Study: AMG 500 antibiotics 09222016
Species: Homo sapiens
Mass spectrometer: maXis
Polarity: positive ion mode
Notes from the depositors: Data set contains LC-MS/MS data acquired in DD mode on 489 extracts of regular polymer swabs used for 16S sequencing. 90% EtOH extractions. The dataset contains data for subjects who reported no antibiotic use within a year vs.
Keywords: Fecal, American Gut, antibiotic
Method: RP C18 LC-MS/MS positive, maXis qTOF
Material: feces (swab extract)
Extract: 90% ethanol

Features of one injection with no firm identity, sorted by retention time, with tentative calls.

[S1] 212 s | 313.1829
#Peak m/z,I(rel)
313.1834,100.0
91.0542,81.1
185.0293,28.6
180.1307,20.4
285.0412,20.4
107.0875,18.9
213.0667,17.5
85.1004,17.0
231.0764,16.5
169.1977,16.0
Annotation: Best ion formula, uncertain: C17H29O3S+. This scan alone may not settle the call.

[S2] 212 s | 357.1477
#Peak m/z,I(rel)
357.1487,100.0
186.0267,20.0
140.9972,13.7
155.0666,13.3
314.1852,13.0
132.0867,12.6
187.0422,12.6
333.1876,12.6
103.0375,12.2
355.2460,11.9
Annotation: No formula scored well. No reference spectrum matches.

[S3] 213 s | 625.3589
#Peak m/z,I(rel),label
622.0262,100.0,
331.1942,72.7,C17H31O4S+
91.0532,36.5,C7H7+
313.1805,30.4,C20H25O3+
171.0131,19.0,C4H11O3S2+
314.1886,14.4,
177.0240,13.5,
332.1962,13.5,
540.0058,11.9,
623.0391,11.7,
Annotation: Best ion formula, uncertain: C34H57O6S2+. This scan alone may not settle the call. (p = 0.87).
Possible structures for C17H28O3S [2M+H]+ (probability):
  4-undecylbenzenesulfonic acid, CCCCCCCCCCCc1ccc(S(=O)(=O)O)cc1: 30%
  something else: 70%

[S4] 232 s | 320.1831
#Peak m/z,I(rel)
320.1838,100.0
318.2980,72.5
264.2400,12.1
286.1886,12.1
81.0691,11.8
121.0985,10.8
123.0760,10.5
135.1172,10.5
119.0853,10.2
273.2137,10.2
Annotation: Best ion formula, uncertain: C16H27NNaO4+. This scan alone may not settle the call.

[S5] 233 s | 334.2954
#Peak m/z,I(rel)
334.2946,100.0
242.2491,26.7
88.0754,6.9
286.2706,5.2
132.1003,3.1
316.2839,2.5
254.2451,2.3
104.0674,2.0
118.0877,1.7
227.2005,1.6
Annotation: Best ion formula, uncertain: C18H40NO4+. This scan alone may not settle the call.

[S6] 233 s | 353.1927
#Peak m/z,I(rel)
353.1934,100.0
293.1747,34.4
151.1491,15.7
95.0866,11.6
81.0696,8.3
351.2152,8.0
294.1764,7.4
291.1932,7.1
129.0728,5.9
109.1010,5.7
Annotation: Best ion formula, uncertain: C17H30NaO6+. This scan alone may not settle the call.

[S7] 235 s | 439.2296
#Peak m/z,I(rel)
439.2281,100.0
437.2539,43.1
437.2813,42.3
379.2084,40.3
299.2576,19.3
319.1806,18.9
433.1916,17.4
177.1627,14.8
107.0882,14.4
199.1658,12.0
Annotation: Ion formula C21H36NaO8+; adduct and structure open. This scan alone may not settle the call.

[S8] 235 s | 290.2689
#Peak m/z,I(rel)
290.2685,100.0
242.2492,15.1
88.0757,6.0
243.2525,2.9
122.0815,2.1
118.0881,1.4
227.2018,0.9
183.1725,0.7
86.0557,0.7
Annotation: Best ion formula, uncertain: C16H36NO3+.

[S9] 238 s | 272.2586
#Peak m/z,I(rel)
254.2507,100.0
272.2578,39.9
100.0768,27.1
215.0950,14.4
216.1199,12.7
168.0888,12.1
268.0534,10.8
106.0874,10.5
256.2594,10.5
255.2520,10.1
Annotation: Best ion formula, uncertain: C16H34NO2+.

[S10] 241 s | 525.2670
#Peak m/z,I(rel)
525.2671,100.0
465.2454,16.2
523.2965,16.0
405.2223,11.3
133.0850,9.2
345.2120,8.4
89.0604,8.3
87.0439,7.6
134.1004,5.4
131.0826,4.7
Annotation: Neutral losses: C2H4O2 to 465.2454. Fragments with one fitting formula: 87.0439 C4H7O2+. No formula scored well. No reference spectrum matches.

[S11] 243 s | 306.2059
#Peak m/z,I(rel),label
244.1696,100.0,C16H22NO+
306.2070,68.8,C18H28NO3+ (precursor)
229.1464,27.1,C15H19NO+•
245.1721,10.5,
188.1057,5.5,C12H14NO+
214.1219,5.0,
230.1508,4.2,
Annotation: C18H28NO3+; most likely C18H27NO3 as [M+H]+. No structure assigned. (p = 0.81)

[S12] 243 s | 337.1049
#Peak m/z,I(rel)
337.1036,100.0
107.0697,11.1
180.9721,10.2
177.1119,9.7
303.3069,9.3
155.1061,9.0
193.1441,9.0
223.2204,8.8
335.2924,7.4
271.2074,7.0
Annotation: Ion formula C18H18NaO5+; adduct and structure open. Another ion of the same compound would help confirm this.

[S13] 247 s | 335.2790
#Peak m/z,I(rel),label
195.1230,100.0,C8H19O5+
89.0592,92.3,
133.0839,70.7,
177.1093,23.1,
105.0415,11.4,
195.2143,11.4,
114.0905,11.1,
119.9527,11.1,
275.0564,10.8,
151.0976,9.9,
Annotation: C18H39O5+; most likely C18H38O5 as [M+H]+. No structure assigned. Class: Organooxygen compounds. This scan alone may not settle the call. (p = 0.80).
Possible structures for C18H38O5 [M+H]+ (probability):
  2-[2-[2-(2-decoxyethoxy)ethoxy]ethoxy]ethanol, CCCCCCCCCCOCCOCCOCCOCCO: 16%
  2-[2-[2-[2-(3-methylnonoxy)ethoxy]ethoxy]ethoxy]ethanol, CCCCCCC(C)CCOCCOCCOCCOCCO: 3%
  something else: 81%

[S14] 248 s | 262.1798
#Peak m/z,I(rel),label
262.1802,100.0,C16H24NO2+ (precursor)
244.1698,39.4,C16H22NO+
229.1472,22.6,
245.1723,4.5,
214.1219,3.4,C14H16NO+
173.0849,3.3,
230.1528,2.7,
228.1365,2.5,C15H18NO+
188.1093,1.8,
Annotation: Ion formula C16H24NO2+; adduct and structure open. This scan alone may not settle the call. (p = 0.94)

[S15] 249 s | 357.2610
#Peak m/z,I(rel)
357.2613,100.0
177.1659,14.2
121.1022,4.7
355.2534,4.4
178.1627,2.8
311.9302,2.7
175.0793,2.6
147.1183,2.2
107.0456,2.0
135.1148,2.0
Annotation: Ion formula C18H38NaO5+; adduct and structure open. Another ion of the same compound would help confirm this.

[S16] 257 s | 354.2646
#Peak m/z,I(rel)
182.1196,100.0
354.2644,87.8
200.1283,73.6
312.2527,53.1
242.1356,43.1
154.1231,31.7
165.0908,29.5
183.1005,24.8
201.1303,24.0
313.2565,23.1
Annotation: Best ion formula, uncertain: C20H36NO4+.

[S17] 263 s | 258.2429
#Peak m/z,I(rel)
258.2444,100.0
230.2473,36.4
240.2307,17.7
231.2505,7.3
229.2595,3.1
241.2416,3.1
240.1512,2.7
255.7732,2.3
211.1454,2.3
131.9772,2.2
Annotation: Neutral losses: H2O to 240.2307, CO to 230.2473. Ranked ion formulas (unconfirmed): C15H32NO2+, score 0.93. Top candidate: [M+H]+ of C15H31NO2. If C15H32NO2+: peaks explained: 240.2307 C15H30NO+, 230.2473 C14H32NO+. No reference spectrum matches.

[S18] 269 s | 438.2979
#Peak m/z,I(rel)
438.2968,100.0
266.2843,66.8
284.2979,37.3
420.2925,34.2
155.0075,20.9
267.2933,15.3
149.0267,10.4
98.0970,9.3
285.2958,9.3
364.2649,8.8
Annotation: Tentatively the lipid LPE O-16:1 (C21H44NO6P, [M+H]+).

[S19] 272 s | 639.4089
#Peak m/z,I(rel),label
639.4067,100.0,C33H60NaO10+ (precursor)
553.2982,4.1,C27H46NaO10+
459.2746,2.8,
637.3587,2.6,
145.1012,2.2,C11H13+
287.1452,2.1,C12H24NaO6+
89.0600,2.0,C4H9O2+
399.2398,1.8,
142.0607,1.6,
177.1127,1.6,
Annotation: Tentatively Nonoxynol-9, CCCCCCCCCc1ccc(OCCOCCOCCOCCOCCOCCOCCOCCOCCO)cc1 (C33H60O10, [M+Na]+). This scan alone may not settle the call. (p = 0.51).
Possible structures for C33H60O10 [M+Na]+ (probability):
  Nonoxynol-9, CCCCCCCCCc1ccc(OCCOCCOCCOCCOCCOCCOCCOCCOCCO)cc1: 51%
  something else: 49%

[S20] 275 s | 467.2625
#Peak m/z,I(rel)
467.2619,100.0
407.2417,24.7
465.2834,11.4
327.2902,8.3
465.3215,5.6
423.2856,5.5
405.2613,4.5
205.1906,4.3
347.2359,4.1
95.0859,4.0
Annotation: Ion formula C23H40NaO8+; adduct and structure open. This scan alone may not settle the call.

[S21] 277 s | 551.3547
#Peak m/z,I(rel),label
551.3556,100.0,C31H51O8+ (precursor)
133.0858,2.9,
231.2122,2.3,
465.2464,2.0,C25H37O8+
493.2795,1.8,C27H41O8+
199.0972,1.1,
549.3402,1.0,
89.0586,1.0,
156.0773,0.9,
287.1493,0.8,C14H23O6+
Annotation: Best ion formula, uncertain: C31H51O8+. This scan alone may not settle the call. (p = 0.83)

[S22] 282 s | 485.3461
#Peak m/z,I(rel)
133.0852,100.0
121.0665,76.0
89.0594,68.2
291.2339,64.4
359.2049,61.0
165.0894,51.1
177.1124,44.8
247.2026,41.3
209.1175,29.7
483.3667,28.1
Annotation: Best ion formula, uncertain: C27H49O7+. This scan alone may not settle the call.

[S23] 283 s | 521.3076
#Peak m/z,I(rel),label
521.3102,100.0,C27H46NaO8+ (precursor)
463.2999,11.5,C25H44NaO6+
518.3754,3.3,
185.0409,3.3,C6H10NaO5+
519.3060,3.3,
89.0554,2.5,
126.0290,2.1,
464.3062,2.1,
156.0406,1.9,C7H8O4+•
337.1628,1.9,
Annotation: Best ion formula, uncertain: C27H46NaO8+. (p = 0.69)

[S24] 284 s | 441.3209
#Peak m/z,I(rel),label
315.1787,100.0,C16H27O6+
133.0856,62.7,
121.0641,57.9,C8H9O+
89.0599,54.2,
85.1010,21.2,C6H13+
441.3187,20.9,C25H45O6+ (precursor)
165.0941,20.1,
439.2617,18.6,
209.1185,16.2,
95.0487,12.7,C6H7O+
Annotation: C25H45O6+; most likely C25H44O6 as [M+H]+. No structure assigned. (p = 0.84).
Possible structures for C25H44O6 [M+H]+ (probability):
  CCCCCCCCCc1ccc(OCCOCCOCCOCCOCCO)cc1: 38%
  CC(C)CCCCCCc1ccc(OCCOCCOCCOCCOCCO)cc1: 5%
  CCCCCCCCCc1ccccc1OCCOCCOCCOCCOCCO: 3%
  CCCCCCCCCOCCOCCOCCOCCOCCOc1ccccc1: 3%
  CCCCCCC(C)(C)c1ccc(OCCOCCOCCOCCOCCO)cc1: 3%
  something else: 48%

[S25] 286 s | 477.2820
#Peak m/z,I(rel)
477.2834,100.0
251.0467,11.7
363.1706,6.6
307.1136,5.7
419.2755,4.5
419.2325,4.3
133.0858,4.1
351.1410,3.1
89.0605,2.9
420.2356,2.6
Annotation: Best ion formula, uncertain: C25H42NaO7+.

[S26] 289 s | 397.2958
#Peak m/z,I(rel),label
271.1544,100.0,C14H23O5+
165.0904,48.4,C10H13O2+
209.1170,21.5,C12H17O3+
121.0642,16.5,C8H9O+
133.0885,10.7,
272.1561,10.5,
85.1012,9.0,C6H13+
89.0594,8.5,
105.0707,7.3,
177.1106,7.3,
Annotation: [M+H]+ of C23H40O5; a weak lead is CCCCCCC(C)(C)c1ccc(OCCOCCOCCOCCO)cc1 or something close to it. (p = 0.51).
Possible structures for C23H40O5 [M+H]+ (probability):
  CCCCCCC(C)(C)c1ccc(OCCOCCOCCOCCO)cc1: 38%
  CCCC(C)(CC(C)C)c1ccc(OCCOCCOCCOCCO)cc1: 5%
  CCC(C)CCC(CC)c1ccc(OCCOCCOCCOCCO)cc1: 4%
  something else: 53%

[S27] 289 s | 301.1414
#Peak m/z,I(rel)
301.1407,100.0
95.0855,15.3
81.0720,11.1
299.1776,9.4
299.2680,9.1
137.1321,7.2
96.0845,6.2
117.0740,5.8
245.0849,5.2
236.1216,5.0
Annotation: Best ion formula, uncertain: C16H22NaO4+. This scan alone may not settle the call.

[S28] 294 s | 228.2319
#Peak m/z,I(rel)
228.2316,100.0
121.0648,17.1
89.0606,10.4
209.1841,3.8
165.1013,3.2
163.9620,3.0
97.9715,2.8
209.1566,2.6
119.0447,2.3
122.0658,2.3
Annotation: Best ion formula, uncertain: C14H30NO+. This scan alone may not settle the call.

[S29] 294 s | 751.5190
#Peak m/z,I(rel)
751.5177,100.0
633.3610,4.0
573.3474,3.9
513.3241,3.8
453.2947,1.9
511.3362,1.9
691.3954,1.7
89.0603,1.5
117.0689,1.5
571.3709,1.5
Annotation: Ion formula C37H76NaO13+; adduct and structure open. Another ion of the same compound would help confirm this.

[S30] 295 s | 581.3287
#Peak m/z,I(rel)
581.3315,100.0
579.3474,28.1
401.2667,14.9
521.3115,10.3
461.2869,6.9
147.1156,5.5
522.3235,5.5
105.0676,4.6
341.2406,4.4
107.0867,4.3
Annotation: Neutral losses: C6H12O6 to 401.2667. Fragments with one fitting formula: 147.1156 C11H15+. No formula scored well. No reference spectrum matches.

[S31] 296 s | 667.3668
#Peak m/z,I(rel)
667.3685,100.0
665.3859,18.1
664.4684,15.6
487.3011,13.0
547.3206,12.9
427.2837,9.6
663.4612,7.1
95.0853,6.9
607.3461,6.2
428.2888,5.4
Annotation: Neutral losses: C2H4O2 to 607.3461, C6H12O6 to 487.3011. Fragments with one fitting formula: 95.0853 C7H11+. No formula scored well. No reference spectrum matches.

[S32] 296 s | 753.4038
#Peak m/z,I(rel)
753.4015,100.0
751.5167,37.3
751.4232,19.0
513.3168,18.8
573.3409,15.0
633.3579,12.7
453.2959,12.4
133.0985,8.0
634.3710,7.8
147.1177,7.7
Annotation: Neutral losses: C6H12O6 to 573.3409. No formula scored well. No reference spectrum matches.

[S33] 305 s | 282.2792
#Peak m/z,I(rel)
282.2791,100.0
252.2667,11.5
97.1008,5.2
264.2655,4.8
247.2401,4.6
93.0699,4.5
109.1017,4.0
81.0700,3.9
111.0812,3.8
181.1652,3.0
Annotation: Ion formula C18H36NO+; adduct and structure open.

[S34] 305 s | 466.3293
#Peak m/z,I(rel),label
466.3268,100.0,C23H49NO6P+ (precursor)
294.3139,83.6,C20H40N+
448.3195,34.5,C23H47NO5P+
312.3271,31.9,
133.0863,27.0,
89.0596,25.5,
142.0269,13.2,C2H9NO4P+
155.0143,12.0,
177.1120,11.3,
85.1014,10.6,C6H13+
Annotation: C23H49NO6P+; most likely C23H48NO6P as [M+H]+. No structure assigned. Class: Glycerophospholipids. (p = 0.77)
